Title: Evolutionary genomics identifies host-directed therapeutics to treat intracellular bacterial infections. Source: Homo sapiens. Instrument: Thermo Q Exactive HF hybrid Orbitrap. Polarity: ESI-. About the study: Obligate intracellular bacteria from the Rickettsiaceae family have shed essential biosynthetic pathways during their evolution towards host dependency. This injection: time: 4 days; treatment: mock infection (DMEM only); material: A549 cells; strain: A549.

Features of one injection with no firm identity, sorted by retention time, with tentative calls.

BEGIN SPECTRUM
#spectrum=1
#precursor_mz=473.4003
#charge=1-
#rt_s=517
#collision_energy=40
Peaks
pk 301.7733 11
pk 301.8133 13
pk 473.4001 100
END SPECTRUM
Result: Ion formula probably C31H53O3-. A better scan would help confirm this.

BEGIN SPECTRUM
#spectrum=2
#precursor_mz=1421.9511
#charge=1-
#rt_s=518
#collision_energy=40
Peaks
pk 118.8533 5
pk 152.9949 66 C3H6O5P-
pk 253.2170 83 C16H29O2-
pk 277.2179 7 C18H29O2-
pk 279.2320 49 C18H31O2-
pk 281.2499 19
pk 301.8013 7
pk 331.1182 5 C18H19O6-
pk 389.2093 15 C19H34O6P-
pk 407.2190 5 C19H36O7P-
pk 415.2248 9 C21H36O6P-
pk 433.2393 8
pk 643.4325 9
pk 667.4357 9
pk 669.4512 23
pk 671.4647 11
pk 693.4468 10
pk 695.4710 14
pk 697.4796 9
pk 1421.9453 100 precursor
END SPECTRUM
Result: Ion formula probably C79H139O17P2-.

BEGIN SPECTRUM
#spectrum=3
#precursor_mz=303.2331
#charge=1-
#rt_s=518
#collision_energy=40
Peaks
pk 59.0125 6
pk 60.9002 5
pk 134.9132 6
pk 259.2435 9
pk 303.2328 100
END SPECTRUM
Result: Ion formula probably C20H31O2-. Possibly formed in the source.

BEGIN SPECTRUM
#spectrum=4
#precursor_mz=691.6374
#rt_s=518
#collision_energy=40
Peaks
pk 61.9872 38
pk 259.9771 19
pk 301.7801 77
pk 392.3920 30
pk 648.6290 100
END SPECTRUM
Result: Likely inorganic or metal-containing ion. A better scan would help confirm this.

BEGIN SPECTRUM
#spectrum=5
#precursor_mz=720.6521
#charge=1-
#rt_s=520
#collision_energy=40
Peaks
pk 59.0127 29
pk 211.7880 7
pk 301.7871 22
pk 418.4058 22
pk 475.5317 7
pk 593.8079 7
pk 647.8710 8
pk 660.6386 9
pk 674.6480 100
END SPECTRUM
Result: Ion formula probably C45H86NO5-. A better scan would help confirm this.

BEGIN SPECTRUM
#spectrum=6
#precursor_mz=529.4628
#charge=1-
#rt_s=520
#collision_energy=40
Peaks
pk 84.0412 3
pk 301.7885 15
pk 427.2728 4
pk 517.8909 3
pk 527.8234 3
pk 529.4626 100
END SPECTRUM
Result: Ion formula probably C35H61O3-. A better scan would help confirm this.

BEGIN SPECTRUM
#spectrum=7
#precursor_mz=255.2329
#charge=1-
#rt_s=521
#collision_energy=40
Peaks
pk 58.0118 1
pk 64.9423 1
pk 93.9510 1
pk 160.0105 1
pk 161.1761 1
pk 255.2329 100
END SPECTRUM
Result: Ion formula probably C16H31O2-. A better scan would help confirm this.

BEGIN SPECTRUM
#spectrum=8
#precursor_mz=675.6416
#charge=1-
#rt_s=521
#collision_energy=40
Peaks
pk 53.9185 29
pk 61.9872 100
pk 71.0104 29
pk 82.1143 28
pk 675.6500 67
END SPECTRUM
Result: Likely inorganic or metal-containing ion. A better scan would help confirm this.

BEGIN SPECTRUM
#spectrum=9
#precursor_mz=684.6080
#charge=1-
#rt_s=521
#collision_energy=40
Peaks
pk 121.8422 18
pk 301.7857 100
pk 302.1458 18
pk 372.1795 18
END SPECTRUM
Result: Likely inorganic or metal-containing ion.

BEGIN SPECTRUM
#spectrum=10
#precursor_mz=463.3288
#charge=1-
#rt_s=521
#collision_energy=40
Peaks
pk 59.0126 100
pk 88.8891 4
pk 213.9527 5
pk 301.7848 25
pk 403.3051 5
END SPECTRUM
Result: Ion formula probably C24H47O8-. A better scan would help confirm this.

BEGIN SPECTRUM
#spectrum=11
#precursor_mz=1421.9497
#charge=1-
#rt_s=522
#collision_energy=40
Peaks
pk 152.9949 52 C3H6O5P-
pk 157.9930 4
pk 253.2174 85 C16H29O2-
pk 279.2335 9 C18H31O2-
pk 281.2487 29 C18H33O2-
pk 301.8010 6
pk 303.2331 9 C20H31O2-
pk 389.2097 23 C19H34O6P-
pk 407.2195 8 C19H36O7P-
pk 417.2410 7 C21H38O6P-
pk 439.2230 5 C16H41O9P2-
pk 643.4355 9
pk 671.4672 34
pk 693.4512 29
pk 721.4843 7
pk 807.4620 5
pk 829.4557 4
pk 1421.9473 100 precursor
END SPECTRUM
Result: Ion formula probably C79H139O17P2-. A better scan would help confirm this.

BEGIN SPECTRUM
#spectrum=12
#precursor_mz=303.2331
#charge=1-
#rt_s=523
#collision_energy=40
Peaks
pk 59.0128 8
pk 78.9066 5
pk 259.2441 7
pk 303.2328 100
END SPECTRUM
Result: Likely formula C20H32O2 ([M-H]-, ion C20H31O2-).

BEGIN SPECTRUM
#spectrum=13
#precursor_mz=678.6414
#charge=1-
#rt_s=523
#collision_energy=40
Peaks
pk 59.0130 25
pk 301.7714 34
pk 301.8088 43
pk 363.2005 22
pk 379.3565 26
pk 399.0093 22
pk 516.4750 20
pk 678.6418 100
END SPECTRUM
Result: Ion formula probably C43H84NO4-. A better scan would help confirm this.

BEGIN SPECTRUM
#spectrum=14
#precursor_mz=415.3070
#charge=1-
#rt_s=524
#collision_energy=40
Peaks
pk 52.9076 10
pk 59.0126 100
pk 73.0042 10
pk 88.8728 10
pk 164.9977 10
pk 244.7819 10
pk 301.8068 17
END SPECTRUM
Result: Ion formula probably C23H43O6-. A better scan would help confirm this.

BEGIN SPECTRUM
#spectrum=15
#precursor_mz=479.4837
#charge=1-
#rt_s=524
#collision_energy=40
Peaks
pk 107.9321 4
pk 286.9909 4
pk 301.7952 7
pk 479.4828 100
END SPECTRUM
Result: Ion formula probably C32H63O2-.

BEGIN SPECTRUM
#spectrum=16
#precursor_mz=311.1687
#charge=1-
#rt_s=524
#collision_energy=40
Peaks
pk 54.0049 2
pk 90.0297 2
pk 183.0116 40 C8H7O3S- loss of C9H20
pk 301.7807 4
pk 311.1689 100 precursor
END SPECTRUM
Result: [M-H]- of C17H28O3S; a weak lead is C11-LAS, CCCCCCC(CCCC)c1ccc(S(=O)(=O)O)cc1 or something close to it.
Possible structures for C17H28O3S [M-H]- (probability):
  4-undecan-3-ylbenzenesulfonic acid, CCCCCCCCC(CC)c1ccc(S(=O)(=O)O)cc1 0.12
  C11-LAS, CCCCCCC(CCCC)c1ccc(S(=O)(=O)O)cc1 0.04
  something else 0.84

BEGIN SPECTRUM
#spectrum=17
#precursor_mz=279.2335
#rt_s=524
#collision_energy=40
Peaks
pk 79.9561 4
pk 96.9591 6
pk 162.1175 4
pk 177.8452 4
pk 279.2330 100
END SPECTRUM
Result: Ion formula probably C18H31O2-. Possibly formed in the source.

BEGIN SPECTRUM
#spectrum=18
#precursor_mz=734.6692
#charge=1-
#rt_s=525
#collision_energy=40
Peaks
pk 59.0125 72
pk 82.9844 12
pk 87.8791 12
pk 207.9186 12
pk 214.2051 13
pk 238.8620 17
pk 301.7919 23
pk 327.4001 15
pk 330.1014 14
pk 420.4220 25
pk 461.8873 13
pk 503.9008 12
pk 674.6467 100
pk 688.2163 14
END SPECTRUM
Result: Ion formula probably C46H88NO5-. A better scan would help confirm this.

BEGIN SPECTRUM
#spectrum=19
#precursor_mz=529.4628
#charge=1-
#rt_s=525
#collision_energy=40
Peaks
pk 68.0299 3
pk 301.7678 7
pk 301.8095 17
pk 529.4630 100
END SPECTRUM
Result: Ion formula probably C35H61O3-. A better scan would help confirm this.

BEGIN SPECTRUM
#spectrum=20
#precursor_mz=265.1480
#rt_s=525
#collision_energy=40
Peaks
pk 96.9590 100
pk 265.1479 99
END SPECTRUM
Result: Ion formula probably C12H25O4S-. A better scan would help confirm this.

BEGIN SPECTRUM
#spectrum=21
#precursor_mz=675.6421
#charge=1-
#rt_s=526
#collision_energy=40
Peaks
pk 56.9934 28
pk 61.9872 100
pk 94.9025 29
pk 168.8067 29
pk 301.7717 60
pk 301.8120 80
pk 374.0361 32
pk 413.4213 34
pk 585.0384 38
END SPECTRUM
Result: Likely inorganic or metal-containing ion.

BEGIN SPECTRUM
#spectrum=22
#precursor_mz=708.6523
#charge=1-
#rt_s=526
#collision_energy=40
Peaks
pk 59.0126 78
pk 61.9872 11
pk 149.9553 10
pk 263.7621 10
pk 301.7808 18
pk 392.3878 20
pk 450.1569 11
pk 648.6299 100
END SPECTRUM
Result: The ion is C44H86NO5-. A better scan would help confirm this.
